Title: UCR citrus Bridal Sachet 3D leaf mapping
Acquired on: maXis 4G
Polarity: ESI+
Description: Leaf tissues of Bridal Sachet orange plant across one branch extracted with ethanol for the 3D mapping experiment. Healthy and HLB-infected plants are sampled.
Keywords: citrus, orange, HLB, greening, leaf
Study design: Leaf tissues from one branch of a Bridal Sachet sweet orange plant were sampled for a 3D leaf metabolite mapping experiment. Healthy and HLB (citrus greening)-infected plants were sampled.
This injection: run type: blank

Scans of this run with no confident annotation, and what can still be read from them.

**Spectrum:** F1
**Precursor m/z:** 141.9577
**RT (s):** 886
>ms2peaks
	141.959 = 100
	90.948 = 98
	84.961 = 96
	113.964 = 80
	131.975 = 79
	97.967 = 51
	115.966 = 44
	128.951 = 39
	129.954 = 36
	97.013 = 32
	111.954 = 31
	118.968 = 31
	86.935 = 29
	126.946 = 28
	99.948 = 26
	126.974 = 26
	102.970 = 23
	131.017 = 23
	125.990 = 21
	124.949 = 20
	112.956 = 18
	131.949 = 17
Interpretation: Reads as inorganic or metal-containing ion. A better scan would help confirm this.

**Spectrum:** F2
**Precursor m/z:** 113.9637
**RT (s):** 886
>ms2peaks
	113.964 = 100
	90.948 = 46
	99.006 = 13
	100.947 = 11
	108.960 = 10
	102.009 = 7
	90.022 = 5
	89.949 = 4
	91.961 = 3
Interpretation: Reads as inorganic or metal-containing ion.

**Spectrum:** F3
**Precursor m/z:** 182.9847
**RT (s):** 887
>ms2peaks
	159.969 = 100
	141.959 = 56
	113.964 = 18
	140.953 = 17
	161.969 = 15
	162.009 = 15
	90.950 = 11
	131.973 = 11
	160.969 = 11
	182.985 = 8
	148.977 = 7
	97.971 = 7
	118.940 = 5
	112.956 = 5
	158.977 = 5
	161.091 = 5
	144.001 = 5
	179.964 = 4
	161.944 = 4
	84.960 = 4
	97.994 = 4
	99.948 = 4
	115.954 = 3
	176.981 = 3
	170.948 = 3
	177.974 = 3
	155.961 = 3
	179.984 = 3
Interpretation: Reads as inorganic or metal-containing ion.

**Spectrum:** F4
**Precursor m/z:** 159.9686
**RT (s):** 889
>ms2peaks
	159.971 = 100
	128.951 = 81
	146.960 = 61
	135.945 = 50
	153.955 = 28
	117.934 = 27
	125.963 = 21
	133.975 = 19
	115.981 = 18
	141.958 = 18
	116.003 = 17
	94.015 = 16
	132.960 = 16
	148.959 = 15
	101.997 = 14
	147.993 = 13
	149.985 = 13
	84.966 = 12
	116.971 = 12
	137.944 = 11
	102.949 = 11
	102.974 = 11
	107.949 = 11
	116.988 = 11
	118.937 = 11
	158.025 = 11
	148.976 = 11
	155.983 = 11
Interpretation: Reads as inorganic or metal-containing ion. A better scan would help confirm this.

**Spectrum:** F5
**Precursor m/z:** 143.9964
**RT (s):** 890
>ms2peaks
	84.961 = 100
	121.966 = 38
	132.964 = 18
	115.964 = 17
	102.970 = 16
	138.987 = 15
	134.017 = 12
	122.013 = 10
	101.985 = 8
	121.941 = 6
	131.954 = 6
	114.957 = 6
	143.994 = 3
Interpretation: Reads as inorganic or metal-containing ion.

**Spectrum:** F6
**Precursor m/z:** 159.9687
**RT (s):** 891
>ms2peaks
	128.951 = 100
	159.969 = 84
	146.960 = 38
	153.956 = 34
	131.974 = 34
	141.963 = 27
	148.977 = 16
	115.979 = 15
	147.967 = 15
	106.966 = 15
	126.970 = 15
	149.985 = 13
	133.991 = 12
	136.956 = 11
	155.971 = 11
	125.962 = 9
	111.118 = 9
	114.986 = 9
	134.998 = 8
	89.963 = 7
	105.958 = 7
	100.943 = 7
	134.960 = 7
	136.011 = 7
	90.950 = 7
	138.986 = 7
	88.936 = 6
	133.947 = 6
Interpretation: Reads as inorganic or metal-containing ion. A better scan would help confirm this.

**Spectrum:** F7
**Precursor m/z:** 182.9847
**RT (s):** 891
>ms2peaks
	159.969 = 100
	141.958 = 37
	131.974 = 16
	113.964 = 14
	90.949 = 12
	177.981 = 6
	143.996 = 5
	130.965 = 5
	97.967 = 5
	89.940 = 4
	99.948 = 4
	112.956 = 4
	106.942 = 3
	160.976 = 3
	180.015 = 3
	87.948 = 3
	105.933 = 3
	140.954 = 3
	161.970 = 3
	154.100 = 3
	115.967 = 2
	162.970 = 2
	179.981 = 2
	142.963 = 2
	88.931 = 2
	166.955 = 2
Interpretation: Reads as inorganic or metal-containing ion.

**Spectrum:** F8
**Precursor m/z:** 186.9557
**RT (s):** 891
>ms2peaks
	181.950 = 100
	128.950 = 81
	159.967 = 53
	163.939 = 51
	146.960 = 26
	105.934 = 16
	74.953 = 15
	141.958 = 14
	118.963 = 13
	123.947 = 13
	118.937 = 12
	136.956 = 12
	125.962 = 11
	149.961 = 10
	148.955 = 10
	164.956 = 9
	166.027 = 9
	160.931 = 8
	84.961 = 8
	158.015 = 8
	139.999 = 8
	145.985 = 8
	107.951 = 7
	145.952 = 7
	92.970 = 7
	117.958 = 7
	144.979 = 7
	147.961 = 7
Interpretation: Reads as inorganic or metal-containing ion.

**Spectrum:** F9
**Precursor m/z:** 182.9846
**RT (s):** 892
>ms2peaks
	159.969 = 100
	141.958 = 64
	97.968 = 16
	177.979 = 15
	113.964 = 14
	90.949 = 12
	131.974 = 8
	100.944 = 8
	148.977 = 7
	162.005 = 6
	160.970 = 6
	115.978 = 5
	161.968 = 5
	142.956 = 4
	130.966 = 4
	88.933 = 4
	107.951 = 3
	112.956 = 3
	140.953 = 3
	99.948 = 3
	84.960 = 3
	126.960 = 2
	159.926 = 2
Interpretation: Reads as inorganic or metal-containing ion.

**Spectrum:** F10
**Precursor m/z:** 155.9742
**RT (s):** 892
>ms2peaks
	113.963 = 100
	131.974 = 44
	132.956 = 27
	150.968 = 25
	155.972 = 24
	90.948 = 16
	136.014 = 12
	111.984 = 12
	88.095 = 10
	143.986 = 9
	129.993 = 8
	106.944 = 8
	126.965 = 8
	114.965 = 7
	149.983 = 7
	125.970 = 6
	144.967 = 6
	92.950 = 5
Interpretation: Probably not a sample metabolite as such: iron adduct ion, FeC4H6NO2+. A better scan would help confirm this.

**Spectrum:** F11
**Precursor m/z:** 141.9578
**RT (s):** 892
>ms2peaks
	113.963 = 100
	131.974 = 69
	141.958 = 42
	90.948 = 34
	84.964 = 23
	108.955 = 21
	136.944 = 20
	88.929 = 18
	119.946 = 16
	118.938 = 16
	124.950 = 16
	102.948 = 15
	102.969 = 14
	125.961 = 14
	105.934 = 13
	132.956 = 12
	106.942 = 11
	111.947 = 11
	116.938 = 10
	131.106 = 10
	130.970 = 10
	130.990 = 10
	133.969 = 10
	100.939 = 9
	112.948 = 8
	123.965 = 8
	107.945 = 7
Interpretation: Reads as inorganic or metal-containing ion. A better scan would help confirm this.

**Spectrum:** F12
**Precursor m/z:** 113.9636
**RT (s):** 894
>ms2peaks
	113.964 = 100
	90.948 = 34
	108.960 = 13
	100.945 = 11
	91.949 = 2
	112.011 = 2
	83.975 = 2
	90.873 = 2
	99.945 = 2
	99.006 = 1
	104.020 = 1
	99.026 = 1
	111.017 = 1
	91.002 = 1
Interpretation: Reads as inorganic or metal-containing ion.

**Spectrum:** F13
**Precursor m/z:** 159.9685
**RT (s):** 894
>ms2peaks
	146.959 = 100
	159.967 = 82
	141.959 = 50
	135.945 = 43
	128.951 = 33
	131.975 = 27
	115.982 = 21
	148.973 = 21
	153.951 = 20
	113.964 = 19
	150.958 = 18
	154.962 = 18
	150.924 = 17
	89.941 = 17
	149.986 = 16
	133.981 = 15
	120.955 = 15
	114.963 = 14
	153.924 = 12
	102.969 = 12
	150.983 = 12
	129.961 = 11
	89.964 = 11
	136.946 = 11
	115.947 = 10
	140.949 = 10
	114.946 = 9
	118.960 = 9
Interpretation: Reads as inorganic or metal-containing ion.

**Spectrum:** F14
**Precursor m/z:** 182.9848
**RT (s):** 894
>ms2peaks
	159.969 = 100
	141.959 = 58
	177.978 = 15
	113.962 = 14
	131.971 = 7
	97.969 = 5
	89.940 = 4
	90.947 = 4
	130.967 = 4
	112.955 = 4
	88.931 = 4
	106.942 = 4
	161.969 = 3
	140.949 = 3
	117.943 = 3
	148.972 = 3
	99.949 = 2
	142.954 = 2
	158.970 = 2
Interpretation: Reads as inorganic or metal-containing ion.

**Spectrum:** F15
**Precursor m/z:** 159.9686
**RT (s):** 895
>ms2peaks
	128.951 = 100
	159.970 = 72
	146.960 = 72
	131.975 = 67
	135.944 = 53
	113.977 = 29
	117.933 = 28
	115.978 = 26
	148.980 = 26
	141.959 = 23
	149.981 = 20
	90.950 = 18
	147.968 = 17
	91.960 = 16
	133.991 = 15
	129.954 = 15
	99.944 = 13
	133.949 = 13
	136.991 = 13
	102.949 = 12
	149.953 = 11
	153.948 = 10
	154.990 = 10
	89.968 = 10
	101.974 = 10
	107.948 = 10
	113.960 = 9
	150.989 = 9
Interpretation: Reads as inorganic or metal-containing ion.
